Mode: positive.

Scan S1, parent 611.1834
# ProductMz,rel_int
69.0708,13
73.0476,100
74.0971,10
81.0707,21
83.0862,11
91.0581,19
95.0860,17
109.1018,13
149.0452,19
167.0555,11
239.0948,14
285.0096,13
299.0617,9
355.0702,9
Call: Likely siloxane background ion. The spectrum may be mixed. RT 13.4 min. CE 30.

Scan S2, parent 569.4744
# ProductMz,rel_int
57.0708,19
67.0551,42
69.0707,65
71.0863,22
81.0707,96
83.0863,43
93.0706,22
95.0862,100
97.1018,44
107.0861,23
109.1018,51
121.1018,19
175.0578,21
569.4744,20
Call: Small ions: 109.1018 C8H13+, 97.1018 C7H13+, 95.0862 C7H11+, 81.0707 C6H9+, 69.0707 C5H9+. RT 13.4 min. CE 30.

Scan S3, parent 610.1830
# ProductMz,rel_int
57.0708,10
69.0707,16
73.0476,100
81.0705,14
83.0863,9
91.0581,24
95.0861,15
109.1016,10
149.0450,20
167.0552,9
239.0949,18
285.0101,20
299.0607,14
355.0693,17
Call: Likely siloxane background ion. RT 13.4 min. CE 30.

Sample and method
Organism: Homo sapiens
Instrument: Thermo Q Exactive Orbitrap
Material: cultured cells
Treatment: normoxia (control)
Strain: 5637 bladder cancer cell line
Time: 24 h
Method: positive mode, reversed phase
Run details: sample source: 5637 cells
Title: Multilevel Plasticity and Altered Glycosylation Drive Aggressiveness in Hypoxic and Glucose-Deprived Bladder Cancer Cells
